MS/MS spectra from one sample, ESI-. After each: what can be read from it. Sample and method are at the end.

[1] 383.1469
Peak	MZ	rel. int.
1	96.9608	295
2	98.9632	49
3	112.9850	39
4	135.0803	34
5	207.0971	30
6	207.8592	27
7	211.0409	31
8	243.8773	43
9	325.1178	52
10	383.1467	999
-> Tentative composition C15H22F3N2O6-. This ion alone may not settle the call. tR 4.7 min. Collision energy 15.

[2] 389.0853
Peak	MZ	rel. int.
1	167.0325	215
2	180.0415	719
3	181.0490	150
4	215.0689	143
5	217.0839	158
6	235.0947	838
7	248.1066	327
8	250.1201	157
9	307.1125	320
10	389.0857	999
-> Tentative formulas, best first: C15H21N2O6S2- (92% of fragment height). tR 4.8 min. Collision energy 15.

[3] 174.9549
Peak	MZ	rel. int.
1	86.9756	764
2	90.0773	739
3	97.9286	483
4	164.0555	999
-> Likely inorganic or metal-containing ion. This scan alone may not settle the call. Confidence 0.78. tR 4.9 min. Collision energy 15.

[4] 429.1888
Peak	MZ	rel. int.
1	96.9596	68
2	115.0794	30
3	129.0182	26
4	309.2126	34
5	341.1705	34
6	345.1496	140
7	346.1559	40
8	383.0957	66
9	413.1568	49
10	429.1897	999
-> Unknown. tR 4.9 min. Collision energy 15.

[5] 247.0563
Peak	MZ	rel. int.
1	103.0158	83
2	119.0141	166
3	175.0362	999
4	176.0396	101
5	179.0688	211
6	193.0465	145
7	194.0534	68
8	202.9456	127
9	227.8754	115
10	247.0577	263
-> Tentative composition C11H12NaO5-. This ion alone may not settle the call. tR 5.0 min. Collision energy 15.

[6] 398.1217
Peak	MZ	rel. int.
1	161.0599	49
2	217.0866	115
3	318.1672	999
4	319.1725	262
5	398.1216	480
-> Losses from the precursor: SO3 to 318.1672. Tentative formulas, best first: C17H24N3O4S2- (66% of fragment height). tR 5.0 min. Collision energy 15.

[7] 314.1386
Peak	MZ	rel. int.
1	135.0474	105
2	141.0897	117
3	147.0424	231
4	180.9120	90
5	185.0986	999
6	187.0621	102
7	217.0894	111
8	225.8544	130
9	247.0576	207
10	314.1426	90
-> Tentative composition C18H20NO4-. Confidence 0.63. tR 5.0 min. Collision energy 15.
Peaks:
- 314.1426: precursor
- 185.0986: C13H13O-

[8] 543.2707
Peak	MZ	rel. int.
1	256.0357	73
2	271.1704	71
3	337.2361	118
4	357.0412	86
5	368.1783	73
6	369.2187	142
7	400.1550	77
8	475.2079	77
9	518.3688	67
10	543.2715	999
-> Losses from the precursor: C5H8 to 475.2079. tR 5.1 min. Collision energy 15.

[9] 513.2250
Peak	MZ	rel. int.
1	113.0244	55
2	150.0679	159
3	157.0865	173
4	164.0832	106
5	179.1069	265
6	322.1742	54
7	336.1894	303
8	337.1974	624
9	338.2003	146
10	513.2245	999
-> Tentative formulas, best first: C27H33N2O8- (95% of fragment height). tR 5.1 min. Collision energy 15.

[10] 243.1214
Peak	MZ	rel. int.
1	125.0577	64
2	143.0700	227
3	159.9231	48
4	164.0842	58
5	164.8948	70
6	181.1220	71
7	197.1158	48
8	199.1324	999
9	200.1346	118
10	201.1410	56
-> Likely formula C12H20O5 ([M-H]-, ion C12H19O5-). This scan alone may not settle the call. Confidence 0.88. tR 5.2 min. Collision energy 15.
Possible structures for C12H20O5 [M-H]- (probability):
- 6-[5-(carboxymethyl)oxolan-2-yl]hexanoic acid, O=C(O)CCCCCC1CCC(CC(=O)O)O1 0.27
- not listed 0.73
Peaks:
- 199.1324: C11H19O3- (loss of CO2)
- 181.1220: C11H17O2- (loss of CH2O3)

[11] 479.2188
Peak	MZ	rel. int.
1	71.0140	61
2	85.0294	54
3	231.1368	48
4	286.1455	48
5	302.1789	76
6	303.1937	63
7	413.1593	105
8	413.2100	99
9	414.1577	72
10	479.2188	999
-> No annotation. tR 5.3 min. Collision energy 15.

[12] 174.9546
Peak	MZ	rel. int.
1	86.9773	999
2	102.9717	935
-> Likely inorganic or metal-containing ion. This scan alone may not settle the call. Confidence 0.78. tR 5.3 min. Collision energy 15.

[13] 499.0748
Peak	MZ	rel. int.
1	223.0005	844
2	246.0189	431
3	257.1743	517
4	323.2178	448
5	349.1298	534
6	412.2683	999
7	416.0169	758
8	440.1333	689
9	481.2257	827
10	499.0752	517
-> Unassigned. tR 5.4 min. Collision energy 15.

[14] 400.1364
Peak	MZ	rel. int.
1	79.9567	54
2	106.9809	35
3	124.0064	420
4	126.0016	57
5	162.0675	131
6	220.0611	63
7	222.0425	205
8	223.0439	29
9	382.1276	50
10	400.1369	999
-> Losses from the precursor: H2O to 382.1276. Tentative formulas, best first: C17H26N3O4S2- (91% of fragment height). tR 5.5 min. Collision energy 15.

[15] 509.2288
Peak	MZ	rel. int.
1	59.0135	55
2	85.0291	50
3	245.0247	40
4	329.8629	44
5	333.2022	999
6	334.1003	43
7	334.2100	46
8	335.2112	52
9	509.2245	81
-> Tentative formulas, best first: C28H33N2O7- (76% of fragment height). tR 5.5 min. Collision energy 15.

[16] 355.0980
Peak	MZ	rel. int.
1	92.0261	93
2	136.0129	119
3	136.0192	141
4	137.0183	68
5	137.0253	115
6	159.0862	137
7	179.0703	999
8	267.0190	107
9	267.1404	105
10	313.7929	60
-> Tentative formulas, best first: C15H19N2O6S- (65% of fragment height). tR 5.6 min. Collision energy 15.

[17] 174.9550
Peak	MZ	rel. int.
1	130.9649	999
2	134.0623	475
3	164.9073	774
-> Tentative composition CH5O6P2-. This scan alone may not settle the call. Much of the strong signal is not assigned to this ion. The spectrum may be mixed. tR 5.6 min. Collision energy 15.

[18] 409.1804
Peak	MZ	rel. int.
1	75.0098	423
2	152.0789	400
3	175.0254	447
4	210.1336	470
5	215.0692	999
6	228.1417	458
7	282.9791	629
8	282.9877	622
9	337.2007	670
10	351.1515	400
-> Not annotated. tR 5.6 min. Collision energy 15.

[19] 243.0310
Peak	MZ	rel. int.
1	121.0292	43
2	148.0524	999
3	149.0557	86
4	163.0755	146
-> Likely eugenol sulfate, C=CCc1ccc(OS(=O)(=O)O)c(OC)c1 (C10H12O5S, [M-H]-). Confidence 0.72. tR 5.7 min. Collision energy 15.
Possible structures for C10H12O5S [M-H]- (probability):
- eugenol sulfate, C=CCc1ccc(OS(=O)(=O)O)c(OC)c1 0.72
- not listed 0.28
Peaks:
- 163.0755: C10H11O2- from *Oc1ccc(CC=C)cc1OC
- 121.0292: C7H5O2-

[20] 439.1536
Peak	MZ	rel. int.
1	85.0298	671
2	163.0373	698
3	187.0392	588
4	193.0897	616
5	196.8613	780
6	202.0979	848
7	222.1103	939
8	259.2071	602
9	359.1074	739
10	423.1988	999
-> No annotation. tR 5.7 min. Collision energy 15.

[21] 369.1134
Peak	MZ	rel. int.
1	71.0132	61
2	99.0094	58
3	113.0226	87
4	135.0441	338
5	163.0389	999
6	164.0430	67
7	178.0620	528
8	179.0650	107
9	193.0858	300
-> Unassigned. tR 5.8 min. Collision energy 15.

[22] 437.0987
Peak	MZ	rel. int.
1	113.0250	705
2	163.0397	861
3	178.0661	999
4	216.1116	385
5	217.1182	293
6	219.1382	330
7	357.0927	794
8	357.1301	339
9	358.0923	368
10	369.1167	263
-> Tentative formulas, best first: C15H22N2O11P- (88% of fragment height). tR 5.8 min. Collision energy 15.

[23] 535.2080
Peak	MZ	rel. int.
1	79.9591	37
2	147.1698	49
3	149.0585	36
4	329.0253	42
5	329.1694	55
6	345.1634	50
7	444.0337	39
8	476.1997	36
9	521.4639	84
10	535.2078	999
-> Not annotated. tR 5.8 min. Collision energy 15.

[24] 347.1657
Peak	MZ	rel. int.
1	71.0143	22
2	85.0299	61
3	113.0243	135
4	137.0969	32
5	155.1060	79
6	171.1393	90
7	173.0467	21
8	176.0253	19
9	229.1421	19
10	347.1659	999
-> No annotation. tR 5.8 min. Collision energy 15.

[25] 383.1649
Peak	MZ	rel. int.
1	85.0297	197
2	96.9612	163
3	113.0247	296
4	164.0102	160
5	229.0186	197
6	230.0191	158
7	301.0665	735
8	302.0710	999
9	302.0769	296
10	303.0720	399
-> Unknown. tR 5.9 min. Collision energy 15.

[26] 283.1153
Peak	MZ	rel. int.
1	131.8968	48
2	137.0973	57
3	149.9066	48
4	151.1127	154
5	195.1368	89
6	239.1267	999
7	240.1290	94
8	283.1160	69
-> Losses from the precursor: CO2 to 239.1267. tR 5.9 min. Collision energy 15.

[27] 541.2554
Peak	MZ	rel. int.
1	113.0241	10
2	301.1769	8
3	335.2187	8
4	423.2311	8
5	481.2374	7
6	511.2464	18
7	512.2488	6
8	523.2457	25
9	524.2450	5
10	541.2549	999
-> Losses from the precursor: H2O to 523.2457, CH2O to 511.2464, C2H4O2 to 481.2374. Tentative formulas, best first: C29H37N2O8- (92% of fragment height). If right, neutral C29H38N2O8, [M-H]-. Under C29H37N2O8-: main product ions: 523.2457 C29H35N2O7-, 511.2464 C28H35N2O7-, 481.2374 C27H33N2O6-, 423.2311 C25H31N2O4-, 301.1769 C14H25N2O5-, 113.0241 C5H5O3-. tR 6.1 min. Collision energy 15.

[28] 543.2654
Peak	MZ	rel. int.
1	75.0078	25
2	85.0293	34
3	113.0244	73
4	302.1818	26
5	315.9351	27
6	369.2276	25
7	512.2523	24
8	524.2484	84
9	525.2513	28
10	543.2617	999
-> Tentative formulas, best first: C24H39N4O10- (76% of fragment height). tR 6.1 min. Collision energy 15.

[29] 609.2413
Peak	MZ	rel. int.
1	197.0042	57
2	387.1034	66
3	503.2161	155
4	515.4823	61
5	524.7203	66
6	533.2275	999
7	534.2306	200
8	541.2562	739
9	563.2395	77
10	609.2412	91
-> Tentative formulas, best first: C33H35F2N2O7- (82% of fragment height). tR 6.1 min. Collision energy 15.

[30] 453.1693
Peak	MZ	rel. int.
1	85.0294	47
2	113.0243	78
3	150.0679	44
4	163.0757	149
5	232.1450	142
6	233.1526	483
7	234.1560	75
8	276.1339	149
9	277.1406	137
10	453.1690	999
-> Likely metal adduct ion. Confidence 0.52. tR 6.1 min. Collision energy 15.

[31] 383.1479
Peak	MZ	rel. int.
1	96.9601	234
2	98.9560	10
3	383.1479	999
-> Tentative composition C16H28ClO8-. This ion alone may not settle the call. tR 6.1 min. Collision energy 15.

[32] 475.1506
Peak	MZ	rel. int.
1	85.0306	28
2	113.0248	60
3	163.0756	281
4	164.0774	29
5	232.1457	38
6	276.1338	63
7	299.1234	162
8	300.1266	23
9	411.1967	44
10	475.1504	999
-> Tentative formulas, best first: C26H23N2O7- (89% of fragment height). tR 6.1 min. Collision energy 15.

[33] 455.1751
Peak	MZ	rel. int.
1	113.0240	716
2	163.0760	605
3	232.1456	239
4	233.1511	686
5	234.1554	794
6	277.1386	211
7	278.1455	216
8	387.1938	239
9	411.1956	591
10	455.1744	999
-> Tentative composition C22H29O10-. The selected precursor is its M+2 isotope peak. tR 6.1 min. Collision energy 15.

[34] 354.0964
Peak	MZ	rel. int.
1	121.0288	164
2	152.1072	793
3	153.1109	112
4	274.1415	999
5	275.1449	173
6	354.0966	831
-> Losses from the precursor: SO3 to 274.1415. Tentative formulas, best first: C11H20N3O8S- (77% of fragment height). tR 6.2 min. Collision energy 15.

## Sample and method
Acquired on: Waters SYNAPT G2-S
